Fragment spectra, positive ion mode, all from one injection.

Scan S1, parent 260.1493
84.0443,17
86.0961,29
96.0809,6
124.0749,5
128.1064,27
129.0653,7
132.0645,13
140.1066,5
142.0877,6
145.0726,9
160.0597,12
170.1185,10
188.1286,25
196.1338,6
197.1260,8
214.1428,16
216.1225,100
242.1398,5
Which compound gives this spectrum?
Ion formula probably C12H22NO5+. Another ion of the same compound would help confirm this. Estimated probability 0.82. It comes off at 0.5 min.
Peaks: 216.1225 = C10H18NO4+ loss of C2H4O; 214.1428 = C11H20NO3+ loss of CH2O2; 188.1286 = C9H18NO3+ loss of C3H4O2; 160.0597 = C6H10NO4+; 140.1066 = C8H14NO+; 132.0645 = C5H10NO3+; 128.1064 = C7H14NO+; 124.0749 = C7H10NO+; 96.0809 = C6H10N+; 86.0961 = C5H12N+; 84.0443 = C4H6NO+

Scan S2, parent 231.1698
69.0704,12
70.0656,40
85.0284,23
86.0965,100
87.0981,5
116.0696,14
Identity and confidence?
Tentatively ValylIsoleucine, CCC(C)C(NC(=O)C(N)C(C)C)C(=O)O or a related isomer (C11H22N2O3, [M+H]+). Likely class: Carboxylic acids and derivatives. Estimated probability 0.61. It comes off at 0.7 min.
Peaks: 116.0696 = C5H10NO2+; 86.0965 = C5H12N+; 85.0284 = C4H5O2+; 70.0656 = C4H8N+; 69.0704 = C5H9+

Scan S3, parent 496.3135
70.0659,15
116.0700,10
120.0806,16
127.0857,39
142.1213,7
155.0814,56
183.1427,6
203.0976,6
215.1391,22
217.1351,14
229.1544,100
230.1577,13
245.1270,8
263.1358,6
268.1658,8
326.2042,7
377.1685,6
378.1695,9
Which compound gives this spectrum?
Ion C24H42N5O6+, likely [M+H]+ of C24H41N5O6; structure open. A better scan would help confirm this. Estimated probability 0.81. It comes off at 3.5 min.
Peaks: 326.2042 = C11H28N5O6+; 245.1270 = C14H17N2O2+; 229.1544 = C11H21N2O3+; 215.1391 = C10H19N2O3+; 155.0814 = C7H11N2O2+; 142.1213 = C8H16NO+; 127.0857 = C6H11N2O+; 120.0806 = C8H10N+; 116.0700 = C5H10NO2+

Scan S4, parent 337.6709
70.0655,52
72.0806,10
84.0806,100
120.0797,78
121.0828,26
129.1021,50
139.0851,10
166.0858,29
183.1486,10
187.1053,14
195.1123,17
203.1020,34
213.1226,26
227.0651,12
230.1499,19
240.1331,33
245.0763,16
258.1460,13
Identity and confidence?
Low-mass fragments fit 129.1021 C6H13N2O+, 120.0797 C8H10N+, 84.0806 C5H10N+, 72.0806 C4H10N+, 70.0655 C4H8N+. Often a marker: 120.0797 (phenylalanine immonium), 84.0806 (lysine or pipecolate immonium), 70.0655 (proline immonium); isomers are possible. It comes off at 0.6 min.

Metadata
Organism or sample type: Homo sapiens
Acquired on: maXis
Material: milk feed
Clinical group: preterm infant
Method: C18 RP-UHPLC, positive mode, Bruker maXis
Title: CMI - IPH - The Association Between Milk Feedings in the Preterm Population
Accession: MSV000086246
